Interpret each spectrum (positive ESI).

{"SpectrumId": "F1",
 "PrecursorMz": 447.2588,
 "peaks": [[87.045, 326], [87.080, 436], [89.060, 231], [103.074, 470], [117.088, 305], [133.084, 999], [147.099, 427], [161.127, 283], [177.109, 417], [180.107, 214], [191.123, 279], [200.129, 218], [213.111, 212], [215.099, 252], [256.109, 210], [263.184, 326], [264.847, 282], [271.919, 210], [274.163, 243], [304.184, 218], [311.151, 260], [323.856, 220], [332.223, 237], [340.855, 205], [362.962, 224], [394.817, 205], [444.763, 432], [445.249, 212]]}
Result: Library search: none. Formula: undetermined. By mass alone: 89.060 C4H9O2+, 87.045 C4H7O2+. Retention 5.1 min.

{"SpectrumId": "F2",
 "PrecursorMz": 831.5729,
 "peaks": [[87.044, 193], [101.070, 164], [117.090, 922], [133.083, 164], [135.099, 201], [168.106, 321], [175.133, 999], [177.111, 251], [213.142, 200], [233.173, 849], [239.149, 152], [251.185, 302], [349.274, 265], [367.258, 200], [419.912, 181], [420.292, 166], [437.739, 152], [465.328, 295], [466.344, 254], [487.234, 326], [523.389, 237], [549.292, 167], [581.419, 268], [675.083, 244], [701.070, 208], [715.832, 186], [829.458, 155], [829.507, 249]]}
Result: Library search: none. Formula: undetermined. By mass alone: 101.070 C4H9N2O+, 87.044 C4H7O2+. Retention 6.2 min.

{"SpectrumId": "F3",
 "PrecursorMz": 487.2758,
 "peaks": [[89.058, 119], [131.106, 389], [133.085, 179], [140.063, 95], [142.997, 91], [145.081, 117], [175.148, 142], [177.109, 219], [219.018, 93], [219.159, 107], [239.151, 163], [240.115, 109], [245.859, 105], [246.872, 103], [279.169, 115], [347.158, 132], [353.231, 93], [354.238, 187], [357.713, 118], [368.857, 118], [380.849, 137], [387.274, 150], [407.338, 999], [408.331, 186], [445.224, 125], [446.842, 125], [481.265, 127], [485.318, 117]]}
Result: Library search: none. Formula: undetermined. By mass alone: 142.997 C5H3O5+, 89.058 C4H9O2+. Retention 6.2 min.

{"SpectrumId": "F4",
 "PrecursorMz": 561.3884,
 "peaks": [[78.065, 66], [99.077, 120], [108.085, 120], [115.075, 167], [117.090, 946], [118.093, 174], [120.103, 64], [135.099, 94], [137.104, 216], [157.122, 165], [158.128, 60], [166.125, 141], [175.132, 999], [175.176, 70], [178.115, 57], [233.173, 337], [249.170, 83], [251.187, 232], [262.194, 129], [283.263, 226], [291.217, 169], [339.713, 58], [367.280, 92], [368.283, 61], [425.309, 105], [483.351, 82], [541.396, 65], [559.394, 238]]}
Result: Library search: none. Formula: undetermined. By mass alone: 166.125 C10H16NO+, 120.103 C5H14NO2+. Retention 7.3 min.

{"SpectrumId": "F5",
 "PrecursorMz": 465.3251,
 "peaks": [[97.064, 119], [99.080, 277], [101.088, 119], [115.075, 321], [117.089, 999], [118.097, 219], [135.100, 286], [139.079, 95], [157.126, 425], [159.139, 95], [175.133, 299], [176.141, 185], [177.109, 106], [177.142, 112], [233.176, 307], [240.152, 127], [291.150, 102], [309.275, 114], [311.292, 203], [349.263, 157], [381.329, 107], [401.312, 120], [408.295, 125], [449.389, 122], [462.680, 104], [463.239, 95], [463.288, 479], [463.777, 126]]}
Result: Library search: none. Formula: undetermined. Precursor loses CH2O2 + H2O to 401.312. By mass alone: 135.100 C6H15O3+, 118.097 C4H12N3O+. Retention 7.5 min.

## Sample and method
Organism: Homo sapiens
MS platform: maXis
Material: facial skin swab
Method: C18 reverse phase, ESI positive, maXis
Clinical group: healthy
Extract: ethanol-water 1:1
Title: Shiseido skin samples
Tags: skin, beauty products
